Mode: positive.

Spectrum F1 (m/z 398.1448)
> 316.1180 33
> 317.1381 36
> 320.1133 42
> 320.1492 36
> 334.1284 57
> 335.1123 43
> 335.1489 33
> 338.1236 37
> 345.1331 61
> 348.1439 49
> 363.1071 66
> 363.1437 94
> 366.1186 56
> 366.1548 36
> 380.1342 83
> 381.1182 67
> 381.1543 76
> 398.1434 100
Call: Tentative composition C18H24NO9+. Observed at 4.1 min.
Annotated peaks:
- 398.1434: precursor
- 381.1182: C18H21O9+ (loss of NH3)
- 380.1342: C18H22NO8+ (loss of H2O)
- 366.1186: C17H20NO8+ (loss of CH4O)
- 363.1071: C18H19O8+ (loss of H2O + NH3)
- 338.1236: C16H20NO7+ (loss of C2H4O2)
- 335.1123: C17H19O7+ (loss of CH5NO2)
- 334.1284: C17H20NO6+ (loss of CH2O2 + H2O)
- 320.1492: C17H22NO5+ (loss of CH2O4)
- 320.1133: C16H18NO6+ (loss of C2H6O3)
- 316.1180: C17H18NO5+ (loss of CH6O4)

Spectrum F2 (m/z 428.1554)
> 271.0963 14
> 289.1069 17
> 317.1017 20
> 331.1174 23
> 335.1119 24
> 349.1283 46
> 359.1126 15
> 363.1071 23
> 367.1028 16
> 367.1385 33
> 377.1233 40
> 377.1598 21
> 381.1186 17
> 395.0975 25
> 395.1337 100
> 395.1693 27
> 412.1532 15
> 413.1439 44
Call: Ion formula C19H26NO10+; adduct and structure open. A better scan would help confirm this. Observed at 4.0 min.

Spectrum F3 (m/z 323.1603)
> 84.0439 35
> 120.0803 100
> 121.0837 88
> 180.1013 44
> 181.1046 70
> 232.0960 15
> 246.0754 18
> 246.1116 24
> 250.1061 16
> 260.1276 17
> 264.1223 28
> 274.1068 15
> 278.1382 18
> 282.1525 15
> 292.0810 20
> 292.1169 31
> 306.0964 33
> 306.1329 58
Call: Tentative composition C16H23N2O5+. Observed at 4.0 min.
Annotated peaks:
- 306.1329: C16H20NO5+ (loss of NH3)
- 292.1169: C15H18NO5+ (loss of CH5N)
- 278.1382: C15H20NO4+ (loss of CH3NO)
- 274.1068: C15H16NO4+ (loss of CH7NO)
- 264.1223: C14H18NO4+ (loss of C2H5NO)
- 260.1276: C15H18NO3+ (loss of CH5NO2)
- 250.1061: C13H16NO4+ (loss of C3H7NO)
- 246.1116: C14H16NO3+ (loss of C2H7NO2)
- 246.0754: C13H12NO4+ (loss of C3H11NO)
- 232.0960: C13H14NO3+ (loss of C3H9NO2)
- 180.1013: C10H14NO2+ (loss of C6H9NO3)
- 120.0803: C8H10N+
- 84.0439: C4H6NO+

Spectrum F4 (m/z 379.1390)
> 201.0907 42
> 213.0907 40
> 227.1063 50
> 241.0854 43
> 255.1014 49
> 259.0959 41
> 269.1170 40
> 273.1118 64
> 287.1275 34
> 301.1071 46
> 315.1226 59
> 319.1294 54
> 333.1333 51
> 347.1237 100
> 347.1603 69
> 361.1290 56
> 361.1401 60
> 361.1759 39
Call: Ion C19H23O8+, likely [M+H]+ of C19H22O8; structure open. Observed at 4.1 min.
Annotated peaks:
- 333.1333: C18H21O6+ (loss of CH2O2)
- 315.1226: C18H19O5+ (loss of CH2O2 + H2O)
- 301.1071: C17H17O5+ (loss of C2H6O3)
- 287.1275: C17H19O4+ (loss of C2H4O4)
- 273.1118: C16H17O4+ (loss of C3H6O4)
- 269.1170: C17H17O3+ (loss of C2H6O5)
- 259.0959: C15H15O4+ (loss of C4H8O4)
- 255.1014: C16H15O3+ (loss of C3H8O5)
- 241.0854: C15H13O3+ (loss of C4H10O5)
- 227.1063: C15H15O2+ (loss of C4H8O6)
- 213.0907: C14H13O2+ (loss of C5H10O6)
- 201.0907: C13H13O2+ (loss of C6H10O6)

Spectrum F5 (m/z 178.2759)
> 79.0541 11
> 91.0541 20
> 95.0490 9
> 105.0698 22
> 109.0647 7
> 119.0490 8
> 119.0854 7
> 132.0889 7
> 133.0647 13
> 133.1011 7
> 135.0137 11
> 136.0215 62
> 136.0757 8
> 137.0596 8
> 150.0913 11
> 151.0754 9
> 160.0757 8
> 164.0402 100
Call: Not annotated. Observed at 4.2 min.

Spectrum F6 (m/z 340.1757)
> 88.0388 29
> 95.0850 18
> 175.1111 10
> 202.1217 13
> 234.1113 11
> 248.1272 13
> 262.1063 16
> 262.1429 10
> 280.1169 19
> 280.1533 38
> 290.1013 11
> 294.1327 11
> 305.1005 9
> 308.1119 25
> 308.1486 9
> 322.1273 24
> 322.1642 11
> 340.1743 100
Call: Ion formula C17H26NO6+; adduct and structure open. A better scan would help confirm this. Observed at 4.1 min.
Annotated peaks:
- 340.1743: precursor
- 322.1642: C17H24NO5+ (loss of H2O)
- 308.1486: C16H22NO5+ (loss of CH4O)
- 294.1327: C15H20NO5+ (loss of C2H6O)
- 280.1533: C15H22NO4+ (loss of C2H4O2)
- 280.1169: C14H18NO5+ (loss of C3H8O)
- 262.1429: C15H20NO3+ (loss of C2H6O3)
- 262.1063: C14H16NO4+ (loss of C3H10O2)
- 248.1272: C14H18NO3+ (loss of C3H8O3)
- 234.1113: C13H16NO3+ (loss of C4H10O3)
- 202.1217: C13H16NO+ (loss of C4H10O5)
- 175.1111: C12H15O+ (loss of C5H11NO5)
- 95.0850: C7H11+
- 88.0388: C3H6NO2+

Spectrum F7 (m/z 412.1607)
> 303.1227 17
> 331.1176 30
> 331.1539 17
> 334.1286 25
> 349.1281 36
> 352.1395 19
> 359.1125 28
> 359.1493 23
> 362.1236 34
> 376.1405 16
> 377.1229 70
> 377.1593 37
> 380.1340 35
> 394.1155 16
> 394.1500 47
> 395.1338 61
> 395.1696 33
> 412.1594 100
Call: Tentative composition C19H26NO9+. Observed at 4.1 min.
Annotated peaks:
- 412.1594: precursor
- 395.1338: C19H23O9+ (loss of NH3)
- 394.1500: C19H24NO8+ (loss of H2O)
- 380.1340: C18H22NO8+ (loss of CH4O)
- 377.1229: C19H21O8+ (loss of H2O + NH3)
- 362.1236: C18H20NO7+ (loss of CH6O2)
- 359.1125: C19H19O7+ (loss of 2 H2O + NH3)
- 352.1395: C17H22NO7+ (loss of C2H4O2)
- 349.1281: C18H21O7+ (loss of CH5NO2)
- 334.1286: C17H20NO6+ (loss of C2H6O3)
- 331.1176: C18H19O6+ (loss of CH7NO3)
- 303.1227: C17H19O5+ (loss of C2H7NO4)

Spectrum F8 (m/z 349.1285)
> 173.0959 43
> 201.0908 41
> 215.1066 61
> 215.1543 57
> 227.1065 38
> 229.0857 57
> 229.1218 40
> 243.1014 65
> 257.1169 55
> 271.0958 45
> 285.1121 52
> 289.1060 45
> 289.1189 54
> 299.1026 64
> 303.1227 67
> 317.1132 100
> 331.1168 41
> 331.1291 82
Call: Ion C18H21O7+, likely [M+H]+ of C18H20O7; structure open. Observed at 4.2 min.
Annotated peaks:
- 331.1168: C18H19O6+ (loss of H2O)
- 303.1227: C17H19O5+ (loss of CH2O2)
- 289.1060: C16H17O5+ (loss of C2H4O2)
- 285.1121: C17H17O4+ (loss of CH2O2 + H2O)
- 271.0958: C16H15O4+ (loss of C2H6O3)
- 257.1169: C16H17O3+ (loss of C2H4O4)
- 243.1014: C15H15O3+ (loss of C3H6O4)
- 229.1218: C15H17O2+ (loss of C3H4O5)
- 229.0857: C14H13O3+ (loss of C4H8O4)
- 227.1065: C15H15O2+ (loss of C3H6O5)
- 215.1066: C14H15O2+ (loss of C4H6O5)
- 201.0908: C13H13O2+ (loss of C5H8O5)
- 173.0959: C12H13O+ (loss of C6H8O6)

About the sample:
Instrument: Orbitrap Fusion Lumos
Material: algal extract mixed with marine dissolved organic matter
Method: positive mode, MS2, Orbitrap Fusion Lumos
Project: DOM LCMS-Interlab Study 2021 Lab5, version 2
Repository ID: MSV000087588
